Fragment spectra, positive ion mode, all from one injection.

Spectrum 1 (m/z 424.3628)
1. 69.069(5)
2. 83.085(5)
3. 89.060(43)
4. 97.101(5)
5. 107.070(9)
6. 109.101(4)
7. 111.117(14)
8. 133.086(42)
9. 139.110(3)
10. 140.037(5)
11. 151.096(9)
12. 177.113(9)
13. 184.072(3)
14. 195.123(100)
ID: Fragment formulas: 195.123 C8H19O5+, 111.117 C8H15+. C22H50NO6+; most likely C22H46O6 as [M+NH4]+. No structure assigned. RT = 14.0 min.
Structure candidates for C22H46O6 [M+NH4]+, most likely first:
CCCCCCCCCCCCC(O)COCCOCCOCCOCCO 30%
OCCCCCCCCCCCCCCOCCOCCOCCOCCO (in silico) 4%
not listed 66%

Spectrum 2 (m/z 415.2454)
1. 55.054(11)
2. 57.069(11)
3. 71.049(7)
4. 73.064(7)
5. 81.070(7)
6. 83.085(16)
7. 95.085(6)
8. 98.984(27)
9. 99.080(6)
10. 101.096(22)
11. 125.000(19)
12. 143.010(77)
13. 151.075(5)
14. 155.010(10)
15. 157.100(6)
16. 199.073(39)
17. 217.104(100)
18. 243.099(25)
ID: Fragments: 199.073 C6H16O5P+, 143.010 C2H8O5P+, 98.984 H4O4P+. Ion formula C18H40O8P+; adduct and structure open. RT = 14.9 min

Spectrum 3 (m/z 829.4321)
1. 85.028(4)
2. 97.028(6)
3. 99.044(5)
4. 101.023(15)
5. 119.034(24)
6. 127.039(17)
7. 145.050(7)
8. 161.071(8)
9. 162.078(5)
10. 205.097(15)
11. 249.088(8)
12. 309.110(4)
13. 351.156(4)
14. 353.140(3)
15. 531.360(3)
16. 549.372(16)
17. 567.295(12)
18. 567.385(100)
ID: Small ions: 145.050 C6H9O4+, 127.039 C6H7O3+, 119.034 C4H7O4+, 101.023 C4H5O3+, 97.028 C5H5O2+. No formula scored well. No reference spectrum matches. RT = 14.8 min

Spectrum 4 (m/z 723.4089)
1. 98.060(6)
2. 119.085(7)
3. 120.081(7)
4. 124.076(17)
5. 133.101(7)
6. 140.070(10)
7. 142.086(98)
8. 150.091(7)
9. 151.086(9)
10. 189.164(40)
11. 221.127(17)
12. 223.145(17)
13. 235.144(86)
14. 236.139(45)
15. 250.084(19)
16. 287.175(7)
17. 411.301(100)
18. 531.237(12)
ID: Small ions: 151.086 C8H11N2O+, 150.091 C9H12NO+, 142.086 C7H12NO2+, 140.070 C7H10NO2+, 133.101 C10H13+, 124.076 C7H10NO+, 120.081 C8H10N+, 98.060 C5H8NO+. No formula scored well. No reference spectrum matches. RT = 14.6 min

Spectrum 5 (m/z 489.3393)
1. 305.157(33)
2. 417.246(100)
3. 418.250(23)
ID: C24H50NaO8+; most likely C24H50O8 as [M+Na]+. No structure assigned. A better scan would help confirm this. RT = 14.3 min.
Structure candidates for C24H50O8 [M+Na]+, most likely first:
OCCCCCCCCCCCCOCCOCCOCCOCCOCCOCCO 16%
CCCCCCCCCCOCCOCCOCCOCCOCCOCCOCCO 13%
CCCCCCCCCCC(O)COCCOCCOCCOCCOCCOCCO 7%
CC(C)CCCCCCCOCCOCCOCCOCCOCCOCCOCCO 5%
not listed 59%

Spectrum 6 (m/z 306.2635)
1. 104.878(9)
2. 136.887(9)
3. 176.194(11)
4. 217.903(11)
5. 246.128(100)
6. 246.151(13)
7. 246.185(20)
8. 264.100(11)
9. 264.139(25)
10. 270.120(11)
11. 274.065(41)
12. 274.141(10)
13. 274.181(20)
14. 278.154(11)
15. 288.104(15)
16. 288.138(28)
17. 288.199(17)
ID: Tentative composition C16H36NO4+. A better scan would help confirm this. RT = 14.9 min

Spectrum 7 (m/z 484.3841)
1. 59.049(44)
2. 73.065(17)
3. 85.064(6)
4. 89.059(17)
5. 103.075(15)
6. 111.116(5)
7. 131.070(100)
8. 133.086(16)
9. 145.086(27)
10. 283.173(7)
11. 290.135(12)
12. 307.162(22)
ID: C24H54NO8+; most likely C24H50O8 as [M+NH4]+. No structure assigned. A better scan would help confirm this. RT = 14.1 min.
Structure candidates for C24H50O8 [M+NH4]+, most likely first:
OCCCCCCCCCCCCOCCOCCOCCOCCOCCOCCO 21%
CCCCCCCCCCC(O)COCCOCCOCCOCCOCCOCCO 5%
not listed 74%

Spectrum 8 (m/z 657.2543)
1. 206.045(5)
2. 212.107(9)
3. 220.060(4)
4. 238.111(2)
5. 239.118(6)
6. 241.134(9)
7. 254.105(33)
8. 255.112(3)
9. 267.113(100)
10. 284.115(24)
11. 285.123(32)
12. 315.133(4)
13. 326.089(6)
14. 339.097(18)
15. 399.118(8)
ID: Main product ions: 285.123 C16H17N2O3+, 267.113 C16H15N2O2+. Tentative composition C35H37N4O9+. RT = 14.7 min

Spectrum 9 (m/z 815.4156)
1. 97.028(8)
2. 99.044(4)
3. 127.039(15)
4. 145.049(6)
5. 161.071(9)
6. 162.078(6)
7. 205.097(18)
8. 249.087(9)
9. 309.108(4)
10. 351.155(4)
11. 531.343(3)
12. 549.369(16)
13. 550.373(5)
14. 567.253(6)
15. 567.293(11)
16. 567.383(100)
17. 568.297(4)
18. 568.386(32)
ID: Small ions: 145.049 C6H9O4+, 127.039 C6H7O3+, 97.028 C5H5O2+. No formula scored well. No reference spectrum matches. RT = 14.8 min

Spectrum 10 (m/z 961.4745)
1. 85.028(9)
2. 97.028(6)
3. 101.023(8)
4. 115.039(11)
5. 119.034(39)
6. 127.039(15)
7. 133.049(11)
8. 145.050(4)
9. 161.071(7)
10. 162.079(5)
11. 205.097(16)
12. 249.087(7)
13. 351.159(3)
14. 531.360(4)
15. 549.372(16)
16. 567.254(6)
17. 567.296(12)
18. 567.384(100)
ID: Small ions: 133.049 C5H9O4+, 127.039 C6H7O3+, 119.034 C4H7O4+, 115.039 C5H7O3+, 101.023 C4H5O3+, 97.028 C5H5O2+, 85.028 C4H5O2+. No formula scored well. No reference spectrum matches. RT = 14.6 min

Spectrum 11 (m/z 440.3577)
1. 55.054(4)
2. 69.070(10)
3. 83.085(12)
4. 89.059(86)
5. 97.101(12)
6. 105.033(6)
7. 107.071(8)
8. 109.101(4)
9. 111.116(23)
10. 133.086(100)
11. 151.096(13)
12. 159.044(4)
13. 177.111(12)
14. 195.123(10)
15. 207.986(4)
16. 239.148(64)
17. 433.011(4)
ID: Fragments: 239.148 C10H23O6+, 151.096 C6H15O4+, 133.086 C6H13O3+, 111.116 C8H15+, 97.101 C7H13+, 89.059 C4H9O2+. C22H50NO7+; most likely C22H46O7 as [M+NH4]+. No structure assigned. RT = 14.2 min.
Structure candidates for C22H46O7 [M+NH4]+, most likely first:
OCCCCCCCCCCCCOCCOCCOCCOCCOCCO 21%
CCCCCCCCCCC(O)COCCOCCOCCOCCOCCO 5%
not listed 74%

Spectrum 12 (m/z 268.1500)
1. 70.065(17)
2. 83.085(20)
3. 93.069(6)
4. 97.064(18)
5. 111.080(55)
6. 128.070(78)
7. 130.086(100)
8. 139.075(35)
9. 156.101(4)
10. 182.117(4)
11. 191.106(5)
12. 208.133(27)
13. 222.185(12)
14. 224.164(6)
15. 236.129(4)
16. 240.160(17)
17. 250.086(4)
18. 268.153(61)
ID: Small ions: 130.086 C6H12NO2+, 128.070 C6H10NO2+, 111.080 C7H11O+, 97.064 C6H9O+, 83.085 C6H11+, 70.065 C4H8N+. Often a marker: 70.065 (proline immonium); isomers are possible. Tentative formulas, best first: C9H22N3O6+ 0.44. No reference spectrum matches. RT = 14.5 min

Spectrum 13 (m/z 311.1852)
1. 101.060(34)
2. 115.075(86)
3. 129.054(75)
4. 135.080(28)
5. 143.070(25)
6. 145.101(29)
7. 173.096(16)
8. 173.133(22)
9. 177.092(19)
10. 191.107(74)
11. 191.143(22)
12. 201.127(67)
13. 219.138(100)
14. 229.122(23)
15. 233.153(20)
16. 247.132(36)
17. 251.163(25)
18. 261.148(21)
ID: C17H27O5+; most likely C17H26O5 as [M+H]+. No structure assigned. RT = 14.4 min

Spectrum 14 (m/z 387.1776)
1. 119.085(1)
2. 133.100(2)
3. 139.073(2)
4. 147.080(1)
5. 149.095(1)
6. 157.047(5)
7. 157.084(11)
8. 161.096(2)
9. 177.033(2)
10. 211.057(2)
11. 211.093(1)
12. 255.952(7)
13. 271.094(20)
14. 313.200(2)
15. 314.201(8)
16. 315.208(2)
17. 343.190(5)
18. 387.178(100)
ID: Fragment formulas: 271.094 C14H16NaO4+, 157.084 C6H14NaO3+. Tentative composition C20H28NaO6+. RT = 14.7 min

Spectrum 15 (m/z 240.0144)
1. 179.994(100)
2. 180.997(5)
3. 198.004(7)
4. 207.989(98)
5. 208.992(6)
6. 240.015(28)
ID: Mass differences fit CH4O to 207.989, C2H4O2 to 179.994. Main product ions: 207.989 C9H6NOS2+, 198.004 C8H8NOS2+, 179.994 C8H6NS2+. [M+H]+ of C10H9NO2S2, probably methyl 2-(1,3-benzothiazol-2-ylsulfanyl)acetate, COC(=O)CSc1nc2ccccc2s1. Likely class: Benzothiazoles. RT = 14.2 min.
Structure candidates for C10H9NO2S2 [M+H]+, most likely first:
methyl 2-(1,3-benzothiazol-2-ylsulfanyl)acetate, COC(=O)CSc1nc2ccccc2s1 80%
not listed 20%

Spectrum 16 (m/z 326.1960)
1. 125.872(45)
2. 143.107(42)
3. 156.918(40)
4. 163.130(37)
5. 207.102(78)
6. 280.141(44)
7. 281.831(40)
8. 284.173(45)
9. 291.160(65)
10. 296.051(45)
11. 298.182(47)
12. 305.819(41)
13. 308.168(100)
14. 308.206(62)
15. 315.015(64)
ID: Mass differences fit H2O + NH3 to 291.160. Tentative composition C17H28NO5+. A better scan would help confirm this. RT = 15.0 min

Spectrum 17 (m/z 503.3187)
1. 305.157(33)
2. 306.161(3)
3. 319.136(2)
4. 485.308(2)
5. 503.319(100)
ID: C24H48NaO9+; most likely C24H48O9 as [M+Na]+. No structure assigned. A better scan would help confirm this. RT = 14.4 min

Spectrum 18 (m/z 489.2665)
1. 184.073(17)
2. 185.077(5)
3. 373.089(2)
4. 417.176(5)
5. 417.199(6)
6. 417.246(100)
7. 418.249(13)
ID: C22H42NaO10+; most likely C22H42O10 as [M+Na]+. No structure assigned. Another ion of the same compound would help confirm this. RT = 14.1 min

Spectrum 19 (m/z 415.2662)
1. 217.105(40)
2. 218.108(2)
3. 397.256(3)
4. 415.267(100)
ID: Fragment formulas: 397.256 C20H38NaO6+, 217.105 C8H18NaO5+. C20H40NaO7+; most likely C20H40O7 as [M+Na]+. No structure assigned. RT = 14.1 min

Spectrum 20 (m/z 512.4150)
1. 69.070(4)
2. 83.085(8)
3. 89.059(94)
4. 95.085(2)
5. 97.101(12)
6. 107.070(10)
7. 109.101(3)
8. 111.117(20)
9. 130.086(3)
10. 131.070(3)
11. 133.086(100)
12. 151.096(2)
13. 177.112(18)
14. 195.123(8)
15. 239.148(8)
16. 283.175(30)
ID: Fragments: 283.175 C12H27O7+, 133.086 C6H13O3+, 111.117 C8H15+, 89.059 C4H9O2+. C26H58NO8+; most likely C26H54O8 as [M+NH4]+. No structure assigned. RT = 14.4 min.
Structure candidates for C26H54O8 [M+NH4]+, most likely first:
CCCCCCCCCCCCC(O)COCCOCCOCCOCCOCCOCCO 5%
Dodecylheptaglycol, CCCCCCCCCCCCOCCOCCOCCOCCOCCOCCOCCO 5%
not listed 90%

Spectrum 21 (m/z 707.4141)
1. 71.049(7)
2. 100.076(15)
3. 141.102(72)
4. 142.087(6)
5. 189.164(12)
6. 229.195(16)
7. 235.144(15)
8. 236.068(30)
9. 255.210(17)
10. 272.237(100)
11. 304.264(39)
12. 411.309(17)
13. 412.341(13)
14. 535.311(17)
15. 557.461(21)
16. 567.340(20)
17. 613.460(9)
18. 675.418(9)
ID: Small ions: 141.102 C7H13N2O+, 100.076 C5H10NO+, 71.049 C4H7O+. No formula scored well. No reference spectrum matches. RT = 14.6 min

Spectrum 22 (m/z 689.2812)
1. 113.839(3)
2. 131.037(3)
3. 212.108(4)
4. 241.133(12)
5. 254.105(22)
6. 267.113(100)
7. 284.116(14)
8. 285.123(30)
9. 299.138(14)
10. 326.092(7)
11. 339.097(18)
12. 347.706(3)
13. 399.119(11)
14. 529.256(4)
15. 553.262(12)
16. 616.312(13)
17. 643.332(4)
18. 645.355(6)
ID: Fragments: 339.097 C18H15N2O5+, 299.138 C17H19N2O3+, 285.123 C16H17N2O3+, 267.113 C16H15N2O2+. Tentative composition C36H41N4O10+. RT = 14.4 min

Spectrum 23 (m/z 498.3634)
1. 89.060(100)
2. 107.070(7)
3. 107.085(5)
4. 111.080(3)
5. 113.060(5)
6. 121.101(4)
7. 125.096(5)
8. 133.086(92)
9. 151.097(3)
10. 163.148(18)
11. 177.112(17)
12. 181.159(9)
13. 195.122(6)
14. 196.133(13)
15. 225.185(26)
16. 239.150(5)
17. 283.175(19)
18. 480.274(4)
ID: Assigned ions: 133.086 C6H13O3+, 89.060 C4H9O2+. C24H52NO9+; most likely C24H48O9 as [M+NH4]+. No structure assigned. RT = 14.4 min

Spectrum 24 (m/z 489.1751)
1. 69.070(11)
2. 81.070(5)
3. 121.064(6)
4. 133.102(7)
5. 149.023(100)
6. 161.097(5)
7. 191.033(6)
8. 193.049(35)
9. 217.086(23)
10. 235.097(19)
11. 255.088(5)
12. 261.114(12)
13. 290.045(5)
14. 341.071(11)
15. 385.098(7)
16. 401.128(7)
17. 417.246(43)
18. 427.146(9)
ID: C25H29O10+; most likely C25H28O10 as [M+H]+. No structure assigned. A better scan would help confirm this. RT = 14.9 min

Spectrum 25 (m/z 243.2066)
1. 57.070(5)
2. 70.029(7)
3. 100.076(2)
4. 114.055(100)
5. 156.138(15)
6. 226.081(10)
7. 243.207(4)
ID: Assigned ions: 156.138 C9H18NO+, 114.055 C5H8NO2+, 70.029 C3H4NO+, 57.070 C4H9+. [M+H]+ of C13H26N2O2; best candidate, uncertain: N,N-dibutylmorpholine-4-carboxamide, CCCCN(CCCC)C(=O)N1CCOCC1. Likely class: Oxazinanes. RT = 14.6 min.
Structure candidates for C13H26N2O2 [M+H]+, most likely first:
N,N-dibutylmorpholine-4-carboxamide, CCCCN(CCCC)C(=O)N1CCOCC1 52%
not listed 48%

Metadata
Source given for the study: environmental samples
Acquired on: Q Exactive
Preparation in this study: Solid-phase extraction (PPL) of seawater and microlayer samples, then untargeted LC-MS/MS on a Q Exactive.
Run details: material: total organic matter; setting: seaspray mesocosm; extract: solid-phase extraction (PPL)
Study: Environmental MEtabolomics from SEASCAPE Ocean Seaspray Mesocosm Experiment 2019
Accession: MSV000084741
